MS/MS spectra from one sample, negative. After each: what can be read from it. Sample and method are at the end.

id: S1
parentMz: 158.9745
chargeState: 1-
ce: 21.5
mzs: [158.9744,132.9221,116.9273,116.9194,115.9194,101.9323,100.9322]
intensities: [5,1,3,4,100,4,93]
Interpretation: Likely inorganic or metal-containing ion. (p = 0.80). Observed at 1256 s.

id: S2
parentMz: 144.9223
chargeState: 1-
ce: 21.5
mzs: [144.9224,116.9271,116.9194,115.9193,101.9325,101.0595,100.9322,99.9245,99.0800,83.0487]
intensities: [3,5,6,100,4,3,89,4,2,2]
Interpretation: Likely inorganic or metal-containing ion. (p = 0.80). Observed at 1256 s.

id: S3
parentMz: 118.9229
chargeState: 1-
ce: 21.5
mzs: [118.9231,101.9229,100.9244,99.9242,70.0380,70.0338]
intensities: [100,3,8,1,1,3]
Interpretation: Likely inorganic or metal-containing ion. (p = 0.80). Observed at 1256 s.

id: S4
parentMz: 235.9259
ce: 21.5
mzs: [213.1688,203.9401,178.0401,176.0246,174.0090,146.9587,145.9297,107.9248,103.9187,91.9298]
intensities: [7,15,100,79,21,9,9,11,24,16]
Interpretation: Likely inorganic or metal-containing ion. (p = 0.80) The spectrum may be mixed. Observed at 1256 s.

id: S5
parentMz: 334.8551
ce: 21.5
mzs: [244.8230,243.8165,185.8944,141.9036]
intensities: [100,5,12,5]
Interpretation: Likely inorganic or metal-containing ion. (p = 0.80). Observed at 1257 s.

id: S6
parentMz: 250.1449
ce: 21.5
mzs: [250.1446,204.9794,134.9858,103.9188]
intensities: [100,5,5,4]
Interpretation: Likely inorganic or metal-containing ion. This scan alone may not settle the call. (p = 0.78). Observed at 1257 s.

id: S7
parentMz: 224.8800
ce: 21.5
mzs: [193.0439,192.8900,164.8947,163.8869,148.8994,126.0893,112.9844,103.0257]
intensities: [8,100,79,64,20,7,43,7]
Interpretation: Likely inorganic or metal-containing ion. (p = 0.80). Observed at 1257 s.

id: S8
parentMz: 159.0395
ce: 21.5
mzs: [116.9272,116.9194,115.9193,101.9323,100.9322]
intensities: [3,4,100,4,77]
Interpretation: Likely inorganic or metal-containing ion. (p = 0.80) The spectrum may be mixed. Observed at 1257 s.

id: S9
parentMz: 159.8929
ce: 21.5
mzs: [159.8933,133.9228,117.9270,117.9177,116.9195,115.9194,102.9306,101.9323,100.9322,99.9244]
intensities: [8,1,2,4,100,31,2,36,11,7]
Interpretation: Likely inorganic or metal-containing ion. (p = 0.80) The spectrum may be mixed. Observed at 1257 s.

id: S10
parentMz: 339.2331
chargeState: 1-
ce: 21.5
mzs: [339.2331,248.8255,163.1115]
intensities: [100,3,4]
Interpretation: Likely 2,2`-Methylenebis(6-tert-butyl-p-cresol), Cc1cc(Cc2cc(C)cc(C(C)(C)C)c2O)c(O)c(C(C)(C)C)c1 (C23H32O2, [M-H]-). Observed at 1258 s.

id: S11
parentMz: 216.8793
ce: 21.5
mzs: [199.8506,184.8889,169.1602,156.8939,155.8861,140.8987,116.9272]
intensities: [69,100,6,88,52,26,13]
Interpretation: Likely inorganic or metal-containing ion. (p = 0.80) The spectrum may be mixed. Observed at 1258 s.

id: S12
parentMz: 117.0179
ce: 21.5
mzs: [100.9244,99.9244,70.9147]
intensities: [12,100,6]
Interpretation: Likely inorganic or metal-containing ion. This scan alone may not settle the call. (p = 0.78) The spectrum may be mixed. Observed at 1258 s.

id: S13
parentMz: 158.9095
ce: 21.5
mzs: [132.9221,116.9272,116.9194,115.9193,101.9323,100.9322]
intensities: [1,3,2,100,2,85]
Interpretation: Likely inorganic or metal-containing ion. (p = 0.80) The spectrum may be mixed. Observed at 1258 s.

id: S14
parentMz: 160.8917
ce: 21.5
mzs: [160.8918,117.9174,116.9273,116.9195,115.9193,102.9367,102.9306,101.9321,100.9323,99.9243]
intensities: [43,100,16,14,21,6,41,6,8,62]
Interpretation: Likely inorganic or metal-containing ion. (p = 0.80) The spectrum may be mixed. Observed at 1259 s.

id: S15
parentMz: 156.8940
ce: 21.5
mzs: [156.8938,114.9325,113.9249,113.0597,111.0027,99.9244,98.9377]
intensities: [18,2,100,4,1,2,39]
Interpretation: Likely inorganic or metal-containing ion. (p = 0.80) The spectrum may be mixed. Observed at 1259 s.

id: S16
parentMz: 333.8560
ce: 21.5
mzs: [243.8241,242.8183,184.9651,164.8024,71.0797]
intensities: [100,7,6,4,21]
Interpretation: Likely inorganic or metal-containing ion. (p = 0.80). Observed at 1259 s.

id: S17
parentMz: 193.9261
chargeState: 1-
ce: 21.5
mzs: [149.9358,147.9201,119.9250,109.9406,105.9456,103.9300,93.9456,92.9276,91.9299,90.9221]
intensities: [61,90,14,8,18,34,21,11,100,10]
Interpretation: Likely inorganic or metal-containing ion. (p = 0.80). Observed at 1259 s.

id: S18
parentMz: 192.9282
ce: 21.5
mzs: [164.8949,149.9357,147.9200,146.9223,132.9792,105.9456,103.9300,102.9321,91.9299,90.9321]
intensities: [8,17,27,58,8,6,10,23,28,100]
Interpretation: Likely inorganic or metal-containing ion. (p = 0.80). Observed at 1259 s.

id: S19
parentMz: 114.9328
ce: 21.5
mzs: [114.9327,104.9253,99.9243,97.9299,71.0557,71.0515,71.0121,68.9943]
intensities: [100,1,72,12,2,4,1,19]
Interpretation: Likely inorganic or metal-containing ion. This scan alone may not settle the call. (p = 0.78). Observed at 1259 s.

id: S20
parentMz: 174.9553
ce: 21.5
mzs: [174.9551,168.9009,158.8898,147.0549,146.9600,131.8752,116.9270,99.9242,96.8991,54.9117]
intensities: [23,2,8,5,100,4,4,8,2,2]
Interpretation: Likely inorganic or metal-containing ion. This scan alone may not settle the call. (p = 0.78). Observed at 1260 s.

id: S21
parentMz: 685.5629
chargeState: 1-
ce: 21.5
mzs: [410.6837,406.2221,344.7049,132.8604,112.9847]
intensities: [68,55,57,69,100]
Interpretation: Likely inorganic or metal-containing ion. (p = 0.65). Observed at 1260 s.

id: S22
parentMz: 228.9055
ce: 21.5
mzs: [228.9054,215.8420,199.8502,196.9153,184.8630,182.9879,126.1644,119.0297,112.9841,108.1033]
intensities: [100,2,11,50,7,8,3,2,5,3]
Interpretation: Likely inorganic or metal-containing ion. (p = 0.80). Observed at 1260 s.

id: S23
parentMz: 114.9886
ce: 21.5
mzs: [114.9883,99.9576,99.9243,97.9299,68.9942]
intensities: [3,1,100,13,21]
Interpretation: Likely inorganic or metal-containing ion. This scan alone may not settle the call. (p = 0.78) The spectrum may be mixed. Observed at 1260 s.

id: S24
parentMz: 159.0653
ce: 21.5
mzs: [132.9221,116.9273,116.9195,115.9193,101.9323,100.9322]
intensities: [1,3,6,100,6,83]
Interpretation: Likely inorganic or metal-containing ion. (p = 0.80) The spectrum may be mixed. Observed at 1260 s.

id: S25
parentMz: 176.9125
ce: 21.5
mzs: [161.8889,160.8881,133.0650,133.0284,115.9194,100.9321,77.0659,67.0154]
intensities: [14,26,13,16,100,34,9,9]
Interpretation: Likely inorganic or metal-containing ion. (p = 0.80). Observed at 1260 s.

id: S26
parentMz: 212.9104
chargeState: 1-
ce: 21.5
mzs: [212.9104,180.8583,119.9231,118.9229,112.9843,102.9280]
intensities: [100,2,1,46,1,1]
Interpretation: Likely inorganic or metal-containing ion. (p = 0.80). Observed at 1261 s.

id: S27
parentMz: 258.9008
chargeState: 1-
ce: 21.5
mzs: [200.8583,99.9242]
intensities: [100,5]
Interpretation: Likely inorganic or metal-containing ion. This scan alone may not settle the call. (p = 0.78). Observed at 1261 s.

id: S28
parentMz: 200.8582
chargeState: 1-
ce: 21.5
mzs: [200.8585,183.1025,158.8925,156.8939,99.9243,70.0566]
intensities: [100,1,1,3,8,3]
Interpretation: Likely inorganic or metal-containing ion. (p = 0.80). Observed at 1261 s.

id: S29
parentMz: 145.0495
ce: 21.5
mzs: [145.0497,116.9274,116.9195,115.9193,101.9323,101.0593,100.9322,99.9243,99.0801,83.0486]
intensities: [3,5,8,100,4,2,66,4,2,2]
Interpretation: Likely inorganic or metal-containing ion. (p = 0.80) The spectrum may be mixed. Observed at 1261 s.

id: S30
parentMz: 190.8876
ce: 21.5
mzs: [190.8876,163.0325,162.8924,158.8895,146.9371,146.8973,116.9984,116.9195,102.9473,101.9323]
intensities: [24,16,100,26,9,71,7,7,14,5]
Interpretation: Likely inorganic or metal-containing ion. (p = 0.80). Observed at 1262 s.

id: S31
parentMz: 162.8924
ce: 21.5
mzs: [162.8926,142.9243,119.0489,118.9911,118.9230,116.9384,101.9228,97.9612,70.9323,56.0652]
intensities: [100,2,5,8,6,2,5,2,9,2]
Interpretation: Likely inorganic or metal-containing ion. This scan alone may not settle the call. (p = 0.78). Observed at 1262 s.

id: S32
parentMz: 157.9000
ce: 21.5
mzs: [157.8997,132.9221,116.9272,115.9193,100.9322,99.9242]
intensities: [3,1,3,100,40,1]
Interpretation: Likely inorganic or metal-containing ion. (p = 0.80). Observed at 1262 s.

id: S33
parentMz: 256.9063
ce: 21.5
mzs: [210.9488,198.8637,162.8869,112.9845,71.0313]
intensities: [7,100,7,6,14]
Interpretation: Likely inorganic or metal-containing ion. This scan alone may not settle the call. (p = 0.78). Observed at 1262 s.

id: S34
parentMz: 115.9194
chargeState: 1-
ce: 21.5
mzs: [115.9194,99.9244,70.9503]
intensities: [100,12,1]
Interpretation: Likely inorganic or metal-containing ion. This scan alone may not settle the call. (p = 0.78). Observed at 1263 s.

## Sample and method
Organism: Solanum lycopersicum
MS platform: Thermo Q Exactive Plus Orbitrap
Strain: Moneymaker
Treatment: control (no waterlogging)
Extract: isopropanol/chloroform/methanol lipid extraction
Material: roots
Method: C30 reversed phase, negative mode
Run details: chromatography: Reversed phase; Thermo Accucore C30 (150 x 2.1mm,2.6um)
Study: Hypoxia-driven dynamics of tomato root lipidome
